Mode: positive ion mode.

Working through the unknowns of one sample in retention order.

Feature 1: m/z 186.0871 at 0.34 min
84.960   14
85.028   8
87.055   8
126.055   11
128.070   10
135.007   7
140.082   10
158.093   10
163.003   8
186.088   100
The ion is C7H12N3O3+.
Annotated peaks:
  85.028: C4H5O2+
  87.055: C3H7N2O+ loss of C4H5NO2
  126.055: C6H8NO2+ loss of CH4N2O
  128.070: C6H10NO2+ loss of CH2N2O
  140.082: C6H10N3O+ loss of CH2O2
  158.093: C6H12N3O2+ loss of CO
  186.088: precursor

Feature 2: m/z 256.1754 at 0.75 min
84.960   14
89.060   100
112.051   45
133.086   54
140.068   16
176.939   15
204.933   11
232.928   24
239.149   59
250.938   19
[M+NH4]+ of C10H22O6, probably pentaethylene glycol, OCCOCCOCCOCCOCCO.
Possible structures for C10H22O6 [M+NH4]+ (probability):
  pentaethylene glycol, OCCOCCOCCOCCOCCO (0.82)
  not listed (0.18)
Annotated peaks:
  89.060: C4H9O2+
  133.086: C6H13O3+
  239.149: C10H23O6+ loss of NH3

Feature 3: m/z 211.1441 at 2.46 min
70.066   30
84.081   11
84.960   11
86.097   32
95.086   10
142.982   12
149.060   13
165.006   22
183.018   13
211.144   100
C11H19N2O2+; most likely C11H18N2O2 as [M+H]+. No structure assigned.

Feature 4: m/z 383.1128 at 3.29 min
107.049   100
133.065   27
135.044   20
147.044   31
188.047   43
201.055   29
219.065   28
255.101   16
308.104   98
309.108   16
Tentative composition C21H19O7+.
Annotated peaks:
  107.049: C7H7O+
  133.065: C9H9O+
  135.044: C8H7O2+
  147.044: C9H7O2+
  188.047: C11H8O3+•
  201.055: C12H9O3+
  219.065: C12H11O4+
  255.101: C16H15O3+
  308.104: C19H16O4+•

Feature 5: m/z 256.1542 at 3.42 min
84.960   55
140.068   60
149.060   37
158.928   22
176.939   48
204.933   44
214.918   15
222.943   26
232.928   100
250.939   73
Reads as inorganic or metal-containing ion.

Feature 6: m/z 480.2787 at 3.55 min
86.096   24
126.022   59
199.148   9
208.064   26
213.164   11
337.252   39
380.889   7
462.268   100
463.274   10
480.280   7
[M+H-2H2O]+ of C26H45NO7S; a weak lead is taurohyocholic acid, CC(CCC(=O)NCCS(=O)(=O)O)C1CCC2C3C(O)C(O)C4CC(O)CCC4(C)C3CCC12C or something close to it.
Possible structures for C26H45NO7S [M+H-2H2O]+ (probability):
  taurohyocholic acid, CC(CCC(=O)NCCS(=O)(=O)O)C1CCC2C3C(O)C(O)C4CC(O)CCC4(C)C3CCC12C (0.22)
  Taurocholic acid, CC(CCC(=O)NCCS(=O)(=O)O)C1CCC2C3C(O)CC4CC(O)CCC4(C)C3CC(O)C12C (0.03)
  not listed (0.75)
Annotated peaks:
  86.096: C5H12N+
  126.022: C2H8NO3S+
  199.148: C15H19+
  208.064: C7H14NO4S+
  213.164: C16H21+
  337.252: C24H33O+
  462.268: C26H40NO4S+ loss of H2O
  480.280: precursor

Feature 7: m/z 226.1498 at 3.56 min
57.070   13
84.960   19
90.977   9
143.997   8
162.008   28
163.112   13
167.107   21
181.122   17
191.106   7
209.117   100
Formula: undetermined. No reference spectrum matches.

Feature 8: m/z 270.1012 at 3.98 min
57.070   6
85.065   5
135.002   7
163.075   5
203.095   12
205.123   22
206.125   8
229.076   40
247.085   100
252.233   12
Low-mass fragments fit 85.065 C5H9O+, 57.070 C4H9+. Formula: undetermined. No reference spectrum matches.

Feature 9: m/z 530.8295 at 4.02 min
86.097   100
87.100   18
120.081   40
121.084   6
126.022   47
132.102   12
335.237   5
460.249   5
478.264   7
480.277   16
Low-mass fragments fit 132.102 C6H14NO2+, 120.081 C8H10N+, 86.097 C5H12N+. Often a marker: 120.081 (phenylalanine immonium), 86.097 (leucine or isoleucine immonium); isomers are possible. Formula: undetermined. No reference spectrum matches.

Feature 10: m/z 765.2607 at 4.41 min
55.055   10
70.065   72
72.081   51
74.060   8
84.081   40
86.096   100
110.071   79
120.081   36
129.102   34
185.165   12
Low-mass fragments fit 129.102 C6H13N2O+, 120.081 C8H10N+, 110.071 C5H8N3+, 86.096 C5H12N+, 84.081 C5H10N+, 74.060 C3H8NO+, 72.081 C4H10N+, 70.065 C4H8N+, 55.055 C4H7+. Often a marker: 120.081 (phenylalanine immonium), 110.071 (histidine immonium), 86.096 (leucine or isoleucine immonium); isomers are possible. Formula: undetermined. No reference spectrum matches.

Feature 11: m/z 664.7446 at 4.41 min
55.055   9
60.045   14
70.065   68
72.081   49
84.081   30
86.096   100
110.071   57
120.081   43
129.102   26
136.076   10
Low-mass fragments fit 136.076 C8H10NO+, 129.102 C6H13N2O+, 120.081 C8H10N+, 110.071 C5H8N3+, 86.096 C5H12N+, 84.081 C5H10N+, 72.081 C4H10N+, 70.065 C4H8N+, 60.045 C2H6NO+, 55.055 C4H7+. Often a marker: 120.081 (phenylalanine immonium), 110.071 (histidine immonium), 86.096 (leucine or isoleucine immonium); isomers are possible. Tentative formulas, best first: C44H94N3+ (62% of fragment height). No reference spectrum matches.

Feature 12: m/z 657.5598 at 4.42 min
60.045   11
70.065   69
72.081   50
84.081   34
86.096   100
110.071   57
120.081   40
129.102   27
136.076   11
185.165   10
Low-mass fragments fit 136.076 C8H10NO+, 129.102 C6H13N2O+, 120.081 C8H10N+, 110.071 C5H8N3+, 86.096 C5H12N+, 84.081 C5H10N+, 72.081 C4H10N+, 70.065 C4H8N+, 60.045 C2H6NO+. Often a marker: 120.081 (phenylalanine immonium), 110.071 (histidine immonium), 86.096 (leucine or isoleucine immonium); isomers are possible. Formula: undetermined. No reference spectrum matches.

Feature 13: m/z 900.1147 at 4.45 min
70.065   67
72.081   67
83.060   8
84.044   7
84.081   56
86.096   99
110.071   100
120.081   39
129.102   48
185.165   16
Low-mass fragments fit 129.102 C6H13N2O+, 120.081 C8H10N+, 110.071 C5H8N3+, 86.096 C5H12N+, 84.081 C5H10N+, 84.044 C4H6NO+, 83.060 C4H7N2+, 72.081 C4H10N+, 70.065 C4H8N+. Often a marker: 120.081 (phenylalanine immonium), 110.071 (histidine immonium), 86.096 (leucine or isoleucine immonium); isomers are possible. Formula: undetermined. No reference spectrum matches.

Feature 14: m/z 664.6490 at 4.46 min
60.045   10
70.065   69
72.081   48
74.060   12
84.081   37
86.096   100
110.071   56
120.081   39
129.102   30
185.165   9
Low-mass fragments fit 129.102 C6H13N2O+, 120.081 C8H10N+, 110.071 C5H8N3+, 86.096 C5H12N+, 84.081 C5H10N+, 74.060 C3H8NO+, 72.081 C4H10N+, 70.065 C4H8N+, 60.045 C2H6NO+. Often a marker: 120.081 (phenylalanine immonium), 110.071 (histidine immonium), 86.096 (leucine or isoleucine immonium); isomers are possible. Formula: undetermined. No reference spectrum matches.

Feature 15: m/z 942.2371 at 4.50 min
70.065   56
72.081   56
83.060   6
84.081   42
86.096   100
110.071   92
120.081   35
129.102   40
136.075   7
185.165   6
Low-mass fragments fit 120.081 C8H10N+, 110.071 C5H8N3+, 86.096 C5H12N+, 84.081 C5H10N+, 83.060 C4H7N2+, 72.081 C4H10N+, 70.065 C4H8N+. Often a marker: 120.081 (phenylalanine immonium), 110.071 (histidine immonium), 86.096 (leucine or isoleucine immonium); isomers are possible. Formula: undetermined. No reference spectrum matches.

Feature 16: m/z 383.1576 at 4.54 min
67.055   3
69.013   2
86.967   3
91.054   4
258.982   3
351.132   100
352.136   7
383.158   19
C19H24N2NaO5+; most likely C19H24N2O5 as [M+Na]+. No structure assigned. This ion alone may not settle the call.
Annotated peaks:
  351.132: C18H20N2NaO4+ loss of CH4O
  383.158: precursor

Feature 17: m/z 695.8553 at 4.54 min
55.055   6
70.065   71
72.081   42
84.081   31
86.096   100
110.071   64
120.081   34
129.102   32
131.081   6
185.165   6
Low-mass fragments fit 131.081 C5H11N2O2+, 120.081 C8H10N+, 110.071 C5H8N3+, 86.096 C5H12N+, 84.081 C5H10N+, 72.081 C4H10N+, 70.065 C4H8N+, 55.055 C4H7+. Often a marker: 120.081 (phenylalanine immonium), 110.071 (histidine immonium), 86.096 (leucine or isoleucine immonium); isomers are possible. Formula: undetermined. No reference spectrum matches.

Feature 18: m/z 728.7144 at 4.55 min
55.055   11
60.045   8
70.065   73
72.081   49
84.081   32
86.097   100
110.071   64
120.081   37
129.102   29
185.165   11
Low-mass fragments fit 129.102 C6H13N2O+, 120.081 C8H10N+, 110.071 C5H8N3+, 86.097 C5H12N+, 84.081 C5H10N+, 72.081 C4H10N+, 70.065 C4H8N+, 60.045 C2H6NO+, 55.055 C4H7+. Often a marker: 120.081 (phenylalanine immonium), 110.071 (histidine immonium), 86.097 (leucine or isoleucine immonium); isomers are possible. Formula: undetermined. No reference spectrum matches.

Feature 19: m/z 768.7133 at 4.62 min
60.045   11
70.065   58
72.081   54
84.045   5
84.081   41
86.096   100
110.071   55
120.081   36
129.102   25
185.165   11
Low-mass fragments fit 120.081 C8H10N+, 110.071 C5H8N3+, 86.096 C5H12N+, 84.081 C5H10N+, 84.045 C4H6NO+, 72.081 C4H10N+, 70.065 C4H8N+, 60.045 C2H6NO+. Often a marker: 120.081 (phenylalanine immonium), 110.071 (histidine immonium), 86.096 (leucine or isoleucine immonium); isomers are possible. Formula: undetermined. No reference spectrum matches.

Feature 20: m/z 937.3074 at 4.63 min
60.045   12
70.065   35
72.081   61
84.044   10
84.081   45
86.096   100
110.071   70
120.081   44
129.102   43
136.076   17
Low-mass fragments fit 136.076 C8H10NO+, 129.102 C6H13N2O+, 120.081 C8H10N+, 110.071 C5H8N3+, 86.096 C5H12N+, 84.081 C5H10N+, 84.044 C4H6NO+, 72.081 C4H10N+, 70.065 C4H8N+, 60.045 C2H6NO+. Often a marker: 136.076 (tyrosine immonium), 120.081 (phenylalanine immonium), 110.071 (histidine immonium); isomers are possible. Formula: undetermined. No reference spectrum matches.

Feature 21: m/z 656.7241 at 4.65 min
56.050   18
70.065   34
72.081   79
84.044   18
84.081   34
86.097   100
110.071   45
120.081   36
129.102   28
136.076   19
Low-mass fragments fit 136.076 C8H10NO+, 129.102 C6H13N2O+, 120.081 C8H10N+, 110.071 C5H8N3+, 86.097 C5H12N+, 84.081 C5H10N+, 84.044 C4H6NO+, 72.081 C4H10N+, 70.065 C4H8N+, 56.050 C3H6N+. Often a marker: 136.076 (tyrosine immonium), 120.081 (phenylalanine immonium), 110.071 (histidine immonium); isomers are possible. Formula: undetermined. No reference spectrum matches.

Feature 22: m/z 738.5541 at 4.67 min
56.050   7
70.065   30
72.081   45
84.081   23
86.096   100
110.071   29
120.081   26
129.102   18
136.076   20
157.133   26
Low-mass fragments fit 136.076 C8H10NO+, 129.102 C6H13N2O+, 120.081 C8H10N+, 110.071 C5H8N3+, 86.096 C5H12N+, 84.081 C5H10N+, 72.081 C4H10N+, 70.065 C4H8N+, 56.050 C3H6N+. Often a marker: 136.076 (tyrosine immonium), 120.081 (phenylalanine immonium), 110.071 (histidine immonium); isomers are possible. Formula: undetermined. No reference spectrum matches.

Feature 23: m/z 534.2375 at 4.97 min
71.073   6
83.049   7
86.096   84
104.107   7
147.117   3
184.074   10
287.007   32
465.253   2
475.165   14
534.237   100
Neutral losses: C3H9N to 475.165. Low-mass fragments fit 104.107 C5H14NO+, 86.096 C5H12N+, 83.049 C5H7O+. Formula: undetermined. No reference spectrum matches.

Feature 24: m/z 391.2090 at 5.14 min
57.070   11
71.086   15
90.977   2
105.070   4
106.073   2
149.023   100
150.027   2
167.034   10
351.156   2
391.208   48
C20H32NaO6+; most likely C20H32O6 as [M+Na]+. No structure assigned. A better scan would help confirm this.
Annotated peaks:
  57.070: C4H9+
  71.086: C5H11+
  149.023: C8H5O3+
  167.034: C8H7O4+
  391.208: precursor

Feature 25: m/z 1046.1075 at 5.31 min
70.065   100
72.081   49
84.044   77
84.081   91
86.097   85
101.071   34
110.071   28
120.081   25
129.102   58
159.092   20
Low-mass fragments fit 129.102 C6H13N2O+, 120.081 C8H10N+, 110.071 C5H8N3+, 101.071 C4H9N2O+, 86.097 C5H12N+, 84.081 C5H10N+, 84.044 C4H6NO+, 72.081 C4H10N+, 70.065 C4H8N+. Often a marker: 120.081 (phenylalanine immonium), 110.071 (histidine immonium), 86.097 (leucine or isoleucine immonium); isomers are possible. Formula: undetermined. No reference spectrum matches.

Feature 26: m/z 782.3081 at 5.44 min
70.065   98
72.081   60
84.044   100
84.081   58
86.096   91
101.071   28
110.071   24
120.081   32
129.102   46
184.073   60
Low-mass fragments fit 129.102 C6H13N2O+, 120.081 C8H10N+, 110.071 C5H8N3+, 101.071 C4H9N2O+, 86.096 C5H12N+, 84.081 C5H10N+, 84.044 C4H6NO+, 72.081 C4H10N+, 70.065 C4H8N+. Often a marker: 120.081 (phenylalanine immonium), 110.071 (histidine immonium), 84.081 (lysine or pipecolate immonium); isomers are possible. Formula: undetermined. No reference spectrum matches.

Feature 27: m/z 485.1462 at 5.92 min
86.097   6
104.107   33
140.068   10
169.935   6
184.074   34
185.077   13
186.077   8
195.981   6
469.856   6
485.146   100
Low-mass fragments fit 104.107 C5H14NO+, 86.097 C5H12N+. Often a marker: 104.107 (choline); isomers are possible. Formula: undetermined. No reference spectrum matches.

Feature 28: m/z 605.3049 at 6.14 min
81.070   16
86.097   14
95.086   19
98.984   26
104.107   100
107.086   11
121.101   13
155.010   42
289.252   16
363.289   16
Low-mass fragments fit 121.101 C9H13+, 107.086 C8H11+, 104.107 C5H14NO+, 95.086 C7H11+, 86.097 C5H12N+, 81.070 C6H9+. Often a marker: 104.107 (choline); isomers are possible. Formula: undetermined. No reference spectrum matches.

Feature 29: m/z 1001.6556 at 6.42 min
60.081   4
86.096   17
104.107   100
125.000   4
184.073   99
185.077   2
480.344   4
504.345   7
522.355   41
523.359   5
Low-mass fragments fit 104.107 C5H14NO+, 86.096 C5H12N+. Often a marker: 104.107 (choline); isomers are possible. Formula: undetermined. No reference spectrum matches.

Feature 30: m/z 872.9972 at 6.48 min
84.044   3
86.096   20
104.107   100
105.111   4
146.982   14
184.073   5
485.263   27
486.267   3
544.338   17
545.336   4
Low-mass fragments fit 104.107 C5H14NO+, 86.096 C5H12N+. Often a marker: 104.107 (choline); isomers are possible. Formula: undetermined. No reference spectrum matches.

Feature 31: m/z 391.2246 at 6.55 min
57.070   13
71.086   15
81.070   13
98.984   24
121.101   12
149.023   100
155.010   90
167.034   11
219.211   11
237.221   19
Tentative composition C19H36O6P+.
Annotated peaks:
  57.070: C4H9+
  71.086: C5H11+
  81.070: C6H9+
  98.984: H4O4P+
  121.101: C9H13+
  149.023: C8H5O3+
  155.010: C3H8O5P+
  219.211: C16H27+
  237.221: C16H29O+

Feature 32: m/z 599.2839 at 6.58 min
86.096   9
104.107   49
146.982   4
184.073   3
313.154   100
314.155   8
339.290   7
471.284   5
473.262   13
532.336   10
C34H39N4O6+; most likely C34H38N4O6 as [M+H]+. No structure assigned.
Possible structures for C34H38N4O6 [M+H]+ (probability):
  C=CC1=C(C)C(=Cc2[nH]c(Cc3[nH]c(C=C4NC(=O)C(C)=C4C=C)c(C)c3CCC(=O)O)c(CCC(=O)OC)c2C)NC1=O (0.21)
  C=CC1=C(C)C(=Cc2[nH]c(Cc3[nH]c(C=C4NC(=O)C(C)=C4C=C)c(C)c3CCC(=O)OC)c(CCC(=O)O)c2C)NC1=O (0.07)
  C=CC1=C(C)C(=O)NC1=Cc1[nH]c(Cc2[nH]c(C=C3NC(=O)C(C)=C3C=C)c(C)c2CCC(=O)OC)c(CCC(=O)O)c1C (0.07)
  COc1cc(-c2ccc(N(C)CCN(C)c3ccc(-c4cc(OC)c(C(C)=O)c(OC)c4)nc3)cn2)cc(OC)c1C(C)=O (0.06)
  C=CC1=C(C)C(=Cc2[nH]c(Cc3[nH]c(C=C4NC(=O)C(C=C)=C4C)c(C)c3CCC(=O)OC)c(CCC(=O)O)c2C)NC1=O (0.04)
  not listed (0.55)
Annotated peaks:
  86.096: C5H12N+
  104.107: C5H14NO+
  313.154: C18H21N2O3+

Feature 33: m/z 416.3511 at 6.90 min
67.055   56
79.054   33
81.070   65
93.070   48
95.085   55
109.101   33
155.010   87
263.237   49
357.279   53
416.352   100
C27H46NO2+; most likely C27H46NO2 as [M]+. No structure assigned.
Annotated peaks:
  67.055: C5H7+
  79.054: C6H7+
  81.070: C6H9+
  93.070: C7H9+
  95.085: C7H11+
  109.101: C8H13+
  263.237: C18H31O+
  357.279: C24H37O2+ loss of C3H9N
  416.352: precursor

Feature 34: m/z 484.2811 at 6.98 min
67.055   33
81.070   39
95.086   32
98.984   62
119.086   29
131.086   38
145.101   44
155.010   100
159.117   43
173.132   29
Tentative formulas, best first: C25H43NO6P+ (100% of fragment height). Top candidate: [M+H]+ of C25H42NO6P. If C25H43NO6P+: peaks explained: 173.132 C13H17+, 159.117 C12H15+, 155.010 C3H8O5P+, 145.101 C11H13+, 131.086 C10H11+, 119.086 C9H11+, 98.984 H4O4P+, 95.086 C7H11+, 81.070 C6H9+, 67.055 C5H7+. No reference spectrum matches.
